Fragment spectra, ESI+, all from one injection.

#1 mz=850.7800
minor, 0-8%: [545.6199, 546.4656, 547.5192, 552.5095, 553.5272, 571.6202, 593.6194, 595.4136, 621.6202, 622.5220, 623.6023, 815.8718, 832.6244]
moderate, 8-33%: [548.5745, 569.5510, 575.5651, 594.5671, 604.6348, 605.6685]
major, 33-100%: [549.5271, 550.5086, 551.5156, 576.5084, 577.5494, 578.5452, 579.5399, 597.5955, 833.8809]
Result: Ion formula probably C53H102NO6+. The selected precursor is its M+2 isotope peak. Retention time: 4153 s.

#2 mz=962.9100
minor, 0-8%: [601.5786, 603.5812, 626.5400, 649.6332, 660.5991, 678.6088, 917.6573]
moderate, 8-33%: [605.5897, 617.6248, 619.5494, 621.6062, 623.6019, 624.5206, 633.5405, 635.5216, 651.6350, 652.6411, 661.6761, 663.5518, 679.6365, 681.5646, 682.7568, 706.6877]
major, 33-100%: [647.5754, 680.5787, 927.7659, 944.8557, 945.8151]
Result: Ion formula probably C61H120NO6+. Retention time: 4312 s.

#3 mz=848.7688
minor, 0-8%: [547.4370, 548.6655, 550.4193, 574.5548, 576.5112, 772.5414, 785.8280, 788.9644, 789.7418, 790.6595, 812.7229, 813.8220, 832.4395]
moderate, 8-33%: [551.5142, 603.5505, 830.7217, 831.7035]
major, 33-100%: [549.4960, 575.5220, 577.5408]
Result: Ion formula probably C53H102NO6+. Retention time: 4685 s.

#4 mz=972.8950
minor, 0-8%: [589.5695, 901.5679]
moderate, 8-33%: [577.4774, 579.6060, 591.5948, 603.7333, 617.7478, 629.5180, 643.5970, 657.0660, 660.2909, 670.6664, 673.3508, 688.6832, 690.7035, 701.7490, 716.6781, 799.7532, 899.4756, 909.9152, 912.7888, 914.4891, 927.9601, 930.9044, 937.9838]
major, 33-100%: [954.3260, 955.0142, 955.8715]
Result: Ion formula probably C62H118NO6+. Retention time: 4287 s.

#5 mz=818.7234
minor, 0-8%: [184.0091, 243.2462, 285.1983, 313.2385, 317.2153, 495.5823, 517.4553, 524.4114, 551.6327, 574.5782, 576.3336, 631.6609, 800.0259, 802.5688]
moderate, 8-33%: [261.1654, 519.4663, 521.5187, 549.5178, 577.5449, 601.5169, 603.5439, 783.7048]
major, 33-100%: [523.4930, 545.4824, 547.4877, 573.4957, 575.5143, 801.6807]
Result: Ion formula probably C51H96NO6+. Likely class: Glycerolipids. Retention time: 4125 s.
Peak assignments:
- 261.1654 C20H21+
- 313.2385 C18H33O4+
- 519.4663 C33H61NO3+•
- 545.4824 C35H63NO3+•

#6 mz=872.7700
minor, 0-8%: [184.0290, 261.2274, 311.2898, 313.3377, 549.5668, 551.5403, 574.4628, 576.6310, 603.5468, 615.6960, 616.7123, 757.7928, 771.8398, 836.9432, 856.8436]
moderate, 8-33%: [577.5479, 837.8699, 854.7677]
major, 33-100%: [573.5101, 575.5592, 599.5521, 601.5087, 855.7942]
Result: Ion formula probably C55H102NO6+. Retention time: 4438 s.

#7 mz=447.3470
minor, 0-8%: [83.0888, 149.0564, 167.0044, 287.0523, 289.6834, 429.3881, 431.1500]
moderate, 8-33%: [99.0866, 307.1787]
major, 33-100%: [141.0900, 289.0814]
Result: Ion formula probably C28H47O4+. A better scan would help confirm this. Much of the strong signal is not assigned to this ion. Retention time: 4803 s.

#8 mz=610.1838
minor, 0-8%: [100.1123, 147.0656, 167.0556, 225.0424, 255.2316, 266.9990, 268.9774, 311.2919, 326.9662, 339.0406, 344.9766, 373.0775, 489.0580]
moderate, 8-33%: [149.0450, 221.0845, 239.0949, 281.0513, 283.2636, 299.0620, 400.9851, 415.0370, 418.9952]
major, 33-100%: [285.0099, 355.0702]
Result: By mass alone: 149.0450 C5H9O5+, 100.1123 C6H14N+. Formula: undetermined. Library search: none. Retention time: 4767 s.

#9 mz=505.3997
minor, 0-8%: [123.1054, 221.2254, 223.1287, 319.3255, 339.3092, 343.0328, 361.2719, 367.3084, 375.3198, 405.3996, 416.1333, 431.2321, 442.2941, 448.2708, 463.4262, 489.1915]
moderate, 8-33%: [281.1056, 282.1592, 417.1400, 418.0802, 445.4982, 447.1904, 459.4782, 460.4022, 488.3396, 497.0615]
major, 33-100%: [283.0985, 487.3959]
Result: Ion formula probably C30H53N2O4+. Retention time: 4087 s.

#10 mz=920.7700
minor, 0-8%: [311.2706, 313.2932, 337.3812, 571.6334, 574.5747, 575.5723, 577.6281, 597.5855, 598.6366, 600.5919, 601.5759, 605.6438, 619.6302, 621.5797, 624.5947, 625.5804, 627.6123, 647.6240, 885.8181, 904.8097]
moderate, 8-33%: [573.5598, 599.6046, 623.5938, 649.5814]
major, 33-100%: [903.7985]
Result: The ion is C59H102NO6+. A better scan would help confirm this. Much of the strong signal is not assigned to this ion. Retention time: 4110 s.

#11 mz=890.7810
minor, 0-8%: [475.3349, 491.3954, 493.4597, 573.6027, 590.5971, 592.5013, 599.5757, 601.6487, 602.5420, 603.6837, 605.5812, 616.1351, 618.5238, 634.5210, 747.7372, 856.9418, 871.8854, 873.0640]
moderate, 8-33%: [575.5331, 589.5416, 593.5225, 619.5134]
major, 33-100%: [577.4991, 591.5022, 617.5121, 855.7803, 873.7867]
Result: Ion formula probably C55H104NO7+. Retention time: 4224 s.

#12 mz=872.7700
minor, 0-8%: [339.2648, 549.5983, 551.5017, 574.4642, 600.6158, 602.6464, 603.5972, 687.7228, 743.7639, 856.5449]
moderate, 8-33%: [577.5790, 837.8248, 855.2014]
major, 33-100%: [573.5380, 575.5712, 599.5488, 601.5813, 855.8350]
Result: Ion formula probably C55H102NO6+. Retention time: 4372 s.

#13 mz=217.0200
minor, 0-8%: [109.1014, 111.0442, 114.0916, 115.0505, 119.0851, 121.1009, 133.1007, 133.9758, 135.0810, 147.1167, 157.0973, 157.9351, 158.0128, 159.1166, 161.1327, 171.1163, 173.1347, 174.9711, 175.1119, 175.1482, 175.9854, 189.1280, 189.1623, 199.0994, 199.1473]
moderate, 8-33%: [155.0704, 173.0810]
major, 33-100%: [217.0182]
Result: Formula: undetermined. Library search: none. Retention time: 4816 s.

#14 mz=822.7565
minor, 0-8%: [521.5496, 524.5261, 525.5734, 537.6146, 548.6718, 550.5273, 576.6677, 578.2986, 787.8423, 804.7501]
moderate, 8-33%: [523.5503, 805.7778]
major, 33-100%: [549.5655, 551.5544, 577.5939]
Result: The ion is C51H100NO6+. A better scan would help confirm this. Retention time: 4429 s.

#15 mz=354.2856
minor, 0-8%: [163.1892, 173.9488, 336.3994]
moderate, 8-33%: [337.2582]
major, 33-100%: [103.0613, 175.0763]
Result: Formula: undetermined. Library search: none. Retention time: 4658 s.

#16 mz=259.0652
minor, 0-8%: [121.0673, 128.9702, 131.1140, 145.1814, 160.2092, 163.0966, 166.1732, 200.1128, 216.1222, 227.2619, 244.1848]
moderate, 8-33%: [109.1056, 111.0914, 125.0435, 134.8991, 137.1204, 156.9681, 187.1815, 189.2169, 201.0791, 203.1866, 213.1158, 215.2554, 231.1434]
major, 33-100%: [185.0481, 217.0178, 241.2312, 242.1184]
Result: Mass differences fit C3H6 to 217.0178. Formula: undetermined. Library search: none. Retention time: 5104 s.

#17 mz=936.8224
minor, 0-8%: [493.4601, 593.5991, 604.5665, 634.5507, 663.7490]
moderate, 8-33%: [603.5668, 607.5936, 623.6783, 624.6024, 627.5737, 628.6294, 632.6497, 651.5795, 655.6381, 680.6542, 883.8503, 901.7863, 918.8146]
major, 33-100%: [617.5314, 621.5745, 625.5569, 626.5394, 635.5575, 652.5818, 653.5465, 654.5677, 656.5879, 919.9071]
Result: Ion formula probably C57H110NO8+. Retention time: 4314 s.

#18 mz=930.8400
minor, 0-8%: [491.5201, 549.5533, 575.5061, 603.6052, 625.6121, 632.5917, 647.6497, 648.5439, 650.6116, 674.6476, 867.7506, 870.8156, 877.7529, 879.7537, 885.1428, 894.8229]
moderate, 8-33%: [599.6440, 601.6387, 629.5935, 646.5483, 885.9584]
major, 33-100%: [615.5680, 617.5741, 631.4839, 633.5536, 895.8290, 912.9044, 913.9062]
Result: Ion formula probably C59H110NO6+. The selected precursor is its M+2 isotope peak. Retention time: 4174 s.

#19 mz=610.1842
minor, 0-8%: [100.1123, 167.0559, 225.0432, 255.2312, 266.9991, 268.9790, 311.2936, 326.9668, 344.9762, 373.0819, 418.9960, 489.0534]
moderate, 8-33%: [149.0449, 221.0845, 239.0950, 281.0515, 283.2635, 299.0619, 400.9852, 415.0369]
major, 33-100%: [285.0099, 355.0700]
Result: By mass alone: 149.0449 C5H9O5+, 100.1123 C6H14N+. Formula: undetermined. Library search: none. Retention time: 4888 s.

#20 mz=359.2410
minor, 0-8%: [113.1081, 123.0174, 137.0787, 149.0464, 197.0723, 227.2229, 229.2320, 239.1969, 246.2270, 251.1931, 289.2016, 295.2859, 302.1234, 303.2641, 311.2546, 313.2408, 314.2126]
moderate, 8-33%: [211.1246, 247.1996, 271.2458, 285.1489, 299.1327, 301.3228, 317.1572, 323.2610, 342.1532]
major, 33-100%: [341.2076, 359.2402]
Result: By mass alone: 113.1081 C6H13N2+. Formula: undetermined. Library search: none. Retention time: 4876 s.

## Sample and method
Species: Mus musculus
MS platform: LTQ Orbitrap Velos
Run details: time: 1 days; material: lung; method: lipidomics LC-MS/MS positive mode, LTQ Orbitrap Velos
Data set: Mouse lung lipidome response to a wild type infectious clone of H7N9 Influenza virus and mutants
